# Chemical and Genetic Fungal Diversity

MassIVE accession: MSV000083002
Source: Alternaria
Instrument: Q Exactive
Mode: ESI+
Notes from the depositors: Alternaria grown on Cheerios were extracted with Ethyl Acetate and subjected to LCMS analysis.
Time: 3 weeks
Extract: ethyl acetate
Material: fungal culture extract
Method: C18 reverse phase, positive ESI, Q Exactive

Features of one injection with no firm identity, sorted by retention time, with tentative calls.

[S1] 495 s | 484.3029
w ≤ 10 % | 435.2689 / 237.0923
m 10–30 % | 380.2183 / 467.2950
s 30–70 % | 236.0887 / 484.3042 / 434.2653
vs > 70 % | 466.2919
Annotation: Ion formula probably C27H43NNaO5+. This ion alone may not settle the call.
Fragment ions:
  m/z 236.0887 C10H15NNaO4+
  m/z 380.2183 C22H31NNaO3+
  m/z 466.2919 C27H41NNaO4+
  m/z 484.3042 C27H43NNaO5+ (precursor)

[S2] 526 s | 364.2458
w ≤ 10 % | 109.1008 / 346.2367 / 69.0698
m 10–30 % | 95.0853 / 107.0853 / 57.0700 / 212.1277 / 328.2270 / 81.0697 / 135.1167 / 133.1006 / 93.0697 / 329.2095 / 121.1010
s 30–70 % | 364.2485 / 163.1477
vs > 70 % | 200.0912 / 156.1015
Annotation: C21H34NO4+; most likely C21H33NO4 as [M+H]+. No structure assigned.
Fragment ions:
  m/z 57.0700 C4H9+
  m/z 69.0698 C5H9+
  m/z 81.0697 C6H9+
  m/z 93.0697 C7H9+
  m/z 95.0853 C7H11+
  m/z 107.0853 C8H11+
  m/z 109.1008 C8H13+
  m/z 121.1010 C9H13+
  m/z 133.1006 C10H13+
  m/z 135.1167 C10H15+
  m/z 156.1015 C8H14NO2+
  m/z 163.1477 C12H19+
  m/z 200.0912 C9H14NO4+
  m/z 212.1277 C11H18NO3+
  m/z 328.2270 C21H30NO2+
  m/z 329.2095 C21H29O3+
  m/z 346.2367 C21H32NO3+
  m/z 364.2485 C21H34NO4+ (precursor)

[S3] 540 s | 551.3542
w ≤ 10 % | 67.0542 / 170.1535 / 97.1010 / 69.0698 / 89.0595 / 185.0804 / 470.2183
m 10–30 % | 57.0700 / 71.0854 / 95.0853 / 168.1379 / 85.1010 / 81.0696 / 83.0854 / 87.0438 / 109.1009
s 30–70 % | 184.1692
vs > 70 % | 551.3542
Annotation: C29H52NaO8+; most likely C29H52O8 as [M+Na]+. No structure assigned. A better scan would help confirm this.
Fragment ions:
  m/z 57.0700 C4H9+
  m/z 67.0542 C5H7+
  m/z 69.0698 C5H9+
  m/z 71.0854 C5H11+
  m/z 81.0696 C6H9+
  m/z 83.0854 C6H11+
  m/z 85.1010 C6H13+
  m/z 87.0438 C4H7O2+
  m/z 95.0853 C7H11+
  m/z 97.1010 C7H13+
  m/z 109.1009 C8H13+
  m/z 185.0804 C9H13O4+
  m/z 551.3542 C29H52NaO8+ (precursor)
Possible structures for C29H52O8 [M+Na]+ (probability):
  CCCCCCC(C)(C)c1ccc(OCCOCCOCCOCCOCCOCCOCCO)cc1 (0.13)
  other (0.87)

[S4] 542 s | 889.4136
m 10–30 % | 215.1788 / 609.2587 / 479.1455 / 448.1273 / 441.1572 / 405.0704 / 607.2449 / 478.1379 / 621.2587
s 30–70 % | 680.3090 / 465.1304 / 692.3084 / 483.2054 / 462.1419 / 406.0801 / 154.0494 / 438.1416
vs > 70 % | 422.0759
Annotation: Low-mass fragments fit 154.0494 C7H8NO3+.

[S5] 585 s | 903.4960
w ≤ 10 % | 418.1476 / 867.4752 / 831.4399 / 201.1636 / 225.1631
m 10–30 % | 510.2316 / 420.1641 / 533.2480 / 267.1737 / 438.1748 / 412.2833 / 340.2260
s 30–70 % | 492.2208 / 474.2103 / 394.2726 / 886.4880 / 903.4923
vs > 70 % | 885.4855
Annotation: Neutral losses: H2O to 885.4855.

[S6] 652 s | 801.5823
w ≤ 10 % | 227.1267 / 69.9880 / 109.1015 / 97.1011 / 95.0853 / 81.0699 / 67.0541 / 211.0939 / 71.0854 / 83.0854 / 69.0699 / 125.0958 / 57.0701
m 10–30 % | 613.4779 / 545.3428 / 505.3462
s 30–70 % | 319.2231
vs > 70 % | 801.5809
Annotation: Ion formula probably C46H82NaO9+.
Fragment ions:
  m/z 57.0701 C4H9+
  m/z 67.0541 C5H7+
  m/z 69.0699 C5H9+
  m/z 71.0854 C5H11+
  m/z 81.0699 C6H9+
  m/z 83.0854 C6H11+
  m/z 95.0853 C7H11+
  m/z 97.1011 C7H13+
  m/z 109.1015 C8H13+
  m/z 125.0958 C8H13O+
  m/z 211.0939 C9H16NaO4+
  m/z 227.1267 C12H19O4+
  m/z 319.2231 C18H32NaO3+
  m/z 545.3428 C30H50NaO7+
  m/z 613.4779 C37H66NaO5+
  m/z 801.5809 C46H82NaO9+ (precursor)

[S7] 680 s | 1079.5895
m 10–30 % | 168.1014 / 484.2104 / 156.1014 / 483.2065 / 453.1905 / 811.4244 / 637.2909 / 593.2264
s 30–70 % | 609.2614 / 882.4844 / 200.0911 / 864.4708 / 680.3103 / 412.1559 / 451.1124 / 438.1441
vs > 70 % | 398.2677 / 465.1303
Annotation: Ion formula probably C51H83N8O17+.
Fragment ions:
  m/z 156.1014 C8H14NO2+
  m/z 168.1014 C9H14NO2+
  m/z 200.0911 C9H14NO4+
  m/z 398.2677 C25H36NO3+

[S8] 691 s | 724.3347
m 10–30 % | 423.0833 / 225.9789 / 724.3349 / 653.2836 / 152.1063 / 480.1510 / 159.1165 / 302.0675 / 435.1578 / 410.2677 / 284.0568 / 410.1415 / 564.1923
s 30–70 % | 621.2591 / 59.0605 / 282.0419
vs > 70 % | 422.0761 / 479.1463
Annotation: Low-mass fragments fit 159.1165 C12H15+, 152.1063 C9H14NO+, 59.0605 C2H7N2+.

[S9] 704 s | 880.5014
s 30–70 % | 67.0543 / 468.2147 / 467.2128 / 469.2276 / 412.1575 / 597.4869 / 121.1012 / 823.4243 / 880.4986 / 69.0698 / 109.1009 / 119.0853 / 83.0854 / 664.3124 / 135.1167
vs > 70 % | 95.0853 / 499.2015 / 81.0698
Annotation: Ion formula probably C46H74NO15+.
Fragment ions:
  m/z 67.0543 C5H7+
  m/z 69.0698 C5H9+
  m/z 81.0698 C6H9+
  m/z 83.0854 C6H11+
  m/z 95.0853 C7H11+
  m/z 109.1009 C8H13+
  m/z 119.0853 C9H11+
  m/z 121.1012 C9H13+
  m/z 135.1167 C10H15+
  m/z 467.2128 C20H35O12+
  m/z 468.2147 C30H30NO4+
  m/z 469.2276 C20H37O12+
  m/z 499.2015 C20H35O14+
  m/z 597.4869 C39H65O4+
  m/z 880.4986 C46H74NO15+ (precursor)

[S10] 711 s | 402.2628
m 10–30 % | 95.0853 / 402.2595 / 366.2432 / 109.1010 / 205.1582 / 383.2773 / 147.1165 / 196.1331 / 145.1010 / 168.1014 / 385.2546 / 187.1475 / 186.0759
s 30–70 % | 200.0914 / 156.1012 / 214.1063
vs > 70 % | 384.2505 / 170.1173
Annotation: C24H36NO4+; most likely C24H35NO4 as [M+H]+. No structure assigned.
Fragment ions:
  m/z 95.0853 C7H11+
  m/z 109.1010 C8H13+
  m/z 145.1010 C11H13+
  m/z 147.1165 C11H15+
  m/z 156.1012 C8H14NO2+
  m/z 168.1014 C9H14NO2+
  m/z 170.1173 C9H16NO2+
  m/z 186.0759 C8H12NO4+
  m/z 187.1475 C14H19+
  m/z 196.1331 C11H18NO2+
  m/z 200.0914 C9H14NO4+
  m/z 205.1582 C14H21O+
  m/z 214.1063 C10H16NO4+
  m/z 402.2595 C24H36NO4+ (precursor)
Possible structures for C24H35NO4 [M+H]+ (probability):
  CC1=CC2CCCC(C)C2C(C(O)=C2C(=O)C(C(C)C)N(C)C2=O)C1C1OC1C (0.11)
  CC(C)C1C(=O)C(=C(O)C2C3C(C)CCCC3C=CC2C2(C)OC2C)C(=O)N1C (in silico) (0.03)
  other (0.86)

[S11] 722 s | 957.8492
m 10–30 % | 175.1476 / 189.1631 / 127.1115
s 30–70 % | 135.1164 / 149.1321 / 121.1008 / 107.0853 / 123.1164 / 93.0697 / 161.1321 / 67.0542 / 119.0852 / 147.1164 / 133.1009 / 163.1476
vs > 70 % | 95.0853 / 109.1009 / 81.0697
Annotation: Low-mass fragments fit 163.1476 C12H19+, 161.1321 C12H17+, 149.1321 C11H17+, 147.1164 C11H15+, 135.1164 C10H15+, 133.1009 C10H13+, 127.1115 C8H15O+, 123.1164 C9H15+, 121.1008 C9H13+, 119.0852 C9H11+, 109.1009 C8H13+, 107.0853 C8H11+, 95.0853 C7H11+, 93.0697 C7H9+, 81.0697 C6H9+, 67.0542 C5H7+.
